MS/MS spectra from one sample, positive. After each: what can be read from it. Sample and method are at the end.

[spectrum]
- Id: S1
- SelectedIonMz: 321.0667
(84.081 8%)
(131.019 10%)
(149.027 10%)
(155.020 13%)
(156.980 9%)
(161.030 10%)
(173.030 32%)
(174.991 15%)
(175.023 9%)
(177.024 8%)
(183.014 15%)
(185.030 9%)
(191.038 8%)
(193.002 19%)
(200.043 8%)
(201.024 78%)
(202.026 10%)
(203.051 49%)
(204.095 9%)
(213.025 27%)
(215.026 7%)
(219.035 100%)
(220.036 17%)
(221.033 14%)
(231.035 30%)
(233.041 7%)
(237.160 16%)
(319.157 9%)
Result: Candidate ion formulas, none certain: C13H13N4O4S+ (score 0.16, explains 92%). Fragments with one fitting formula: 84.081 C5H10N+. Retention 0.3 min.

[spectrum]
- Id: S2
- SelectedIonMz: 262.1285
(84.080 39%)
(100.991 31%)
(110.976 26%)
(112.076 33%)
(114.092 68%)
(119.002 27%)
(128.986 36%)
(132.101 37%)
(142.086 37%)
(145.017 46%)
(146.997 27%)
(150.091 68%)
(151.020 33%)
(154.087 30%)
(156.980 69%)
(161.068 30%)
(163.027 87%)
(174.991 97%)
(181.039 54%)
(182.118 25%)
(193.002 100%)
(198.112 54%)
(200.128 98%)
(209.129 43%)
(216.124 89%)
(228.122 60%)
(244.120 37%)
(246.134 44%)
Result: Tentative composition C11H20NO6+. Estimated probability 0.52. Retention 0.3 min.
Assigned peaks: m/z 84.080 C5H10N+; m/z 112.076 C6H10NO+; m/z 114.092 C6H12NO+; m/z 132.101 C6H14NO2+; m/z 142.086 C7H12NO2+; m/z 150.091 C9H12NO+; m/z 154.087 C8H12NO2+; m/z 182.118 C10H16NO2+ (CH4O4 lost); m/z 198.112 C10H16NO3+ (CH2O2 + H2O lost); m/z 200.128 C10H18NO3+ (CH2O3 lost); m/z 216.124 C10H18NO4+ (CH2O2 lost); m/z 244.120 C11H18NO5+ (H2O lost)

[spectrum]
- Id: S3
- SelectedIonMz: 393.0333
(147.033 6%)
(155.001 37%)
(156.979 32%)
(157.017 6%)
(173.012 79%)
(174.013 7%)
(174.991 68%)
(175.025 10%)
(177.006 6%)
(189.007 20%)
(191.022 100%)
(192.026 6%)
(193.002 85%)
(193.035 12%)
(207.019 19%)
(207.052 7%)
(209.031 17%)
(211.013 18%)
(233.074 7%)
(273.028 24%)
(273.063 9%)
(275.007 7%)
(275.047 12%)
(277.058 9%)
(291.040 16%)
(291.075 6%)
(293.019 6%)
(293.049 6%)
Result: Candidate ion formulas, none certain: C12H14N2O11P+ (score 0.18, explains 97%). Retention 0.4 min.

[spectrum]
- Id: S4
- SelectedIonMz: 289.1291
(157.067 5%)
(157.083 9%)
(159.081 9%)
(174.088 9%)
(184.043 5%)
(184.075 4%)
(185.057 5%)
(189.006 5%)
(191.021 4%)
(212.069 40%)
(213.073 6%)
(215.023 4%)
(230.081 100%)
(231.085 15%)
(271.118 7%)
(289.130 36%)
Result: Tentative composition C14H17N4O3+. Estimated probability 0.82. Retention 0.6 min.
Assigned peaks: m/z 159.081 C11H11O+; m/z 174.088 C6H12N3O3+; m/z 230.081 C13H12NO3+ (CH5N3 lost); m/z 271.118 C14H15N4O2+ (H2O lost); m/z 289.130 precursor

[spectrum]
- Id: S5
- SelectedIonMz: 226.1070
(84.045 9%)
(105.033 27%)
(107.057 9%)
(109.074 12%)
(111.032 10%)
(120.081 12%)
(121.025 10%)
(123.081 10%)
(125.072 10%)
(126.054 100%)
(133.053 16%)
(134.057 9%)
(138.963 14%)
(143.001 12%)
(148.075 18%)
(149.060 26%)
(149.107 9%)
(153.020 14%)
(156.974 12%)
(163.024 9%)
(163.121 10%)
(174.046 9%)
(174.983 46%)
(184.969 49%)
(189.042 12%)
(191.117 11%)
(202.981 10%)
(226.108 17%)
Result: Ion C11H16NO4+, likely [M+H]+ of C11H15NO4; structure open. A better scan would help confirm this. Estimated probability 0.72. Retention 0.7 min.
Assigned peaks: m/z 84.045 C4H6NO+; m/z 105.033 C7H5O+; m/z 120.081 C8H10N+; m/z 123.081 C8H11O+; m/z 126.054 C6H8NO2+; m/z 148.075 C9H10NO+ (C2H6O3 lost); m/z 149.060 C9H9O2+ (C2H7NO2 lost); m/z 153.020 C7H5O4+ (C4H11N lost); m/z 226.108 precursor

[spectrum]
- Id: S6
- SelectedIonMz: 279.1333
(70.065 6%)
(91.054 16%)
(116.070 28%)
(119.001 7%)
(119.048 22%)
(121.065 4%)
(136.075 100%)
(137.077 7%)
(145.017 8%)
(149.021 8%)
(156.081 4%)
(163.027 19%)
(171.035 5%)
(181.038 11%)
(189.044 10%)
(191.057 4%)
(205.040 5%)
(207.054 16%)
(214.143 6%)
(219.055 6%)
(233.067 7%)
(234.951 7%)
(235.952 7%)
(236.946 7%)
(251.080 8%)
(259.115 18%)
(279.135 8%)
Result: Tentative composition C14H19N2O4+. Class: Carboxylic acids and derivatives. Estimated probability 0.59. Retention 0.7 min.
Assigned peaks: m/z 70.065 C4H8N+; m/z 91.054 C7H7+; m/z 116.070 C5H10NO2+; m/z 119.048 C8H7O+; m/z 121.065 C8H9O+; m/z 136.075 C8H10NO+; m/z 156.081 C11H10N+; m/z 279.135 precursor

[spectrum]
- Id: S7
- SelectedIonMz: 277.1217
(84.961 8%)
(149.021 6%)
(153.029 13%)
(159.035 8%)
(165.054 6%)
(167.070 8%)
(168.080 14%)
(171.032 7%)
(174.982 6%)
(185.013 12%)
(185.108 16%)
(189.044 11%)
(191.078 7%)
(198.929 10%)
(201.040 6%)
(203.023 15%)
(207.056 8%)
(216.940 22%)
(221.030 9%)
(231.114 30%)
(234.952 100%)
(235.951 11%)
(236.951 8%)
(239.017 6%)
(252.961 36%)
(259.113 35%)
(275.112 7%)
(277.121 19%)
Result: Likely metal adduct ion. Estimated probability 0.54. Retention 0.8 min.

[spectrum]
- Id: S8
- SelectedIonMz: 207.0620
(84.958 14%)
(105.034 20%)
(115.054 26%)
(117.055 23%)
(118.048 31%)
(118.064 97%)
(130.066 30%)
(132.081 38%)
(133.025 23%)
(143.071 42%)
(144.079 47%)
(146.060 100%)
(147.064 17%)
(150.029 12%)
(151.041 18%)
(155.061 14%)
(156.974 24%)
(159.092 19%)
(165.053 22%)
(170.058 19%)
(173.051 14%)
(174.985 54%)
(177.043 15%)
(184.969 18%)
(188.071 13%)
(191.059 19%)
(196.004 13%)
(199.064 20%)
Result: Probably not a sample metabolite as such: calcium adduct ion, CaC6H17NO2S+. Estimated probability 0.65. Retention 0.9 min.

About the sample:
Organism or sample type: Homo sapiens
MS platform: impact
Clinical group: healthy
Material: feces
Method: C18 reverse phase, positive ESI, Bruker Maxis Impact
Extract: methanol-water (1:1)
Data set: SEED Grants - - Fecal
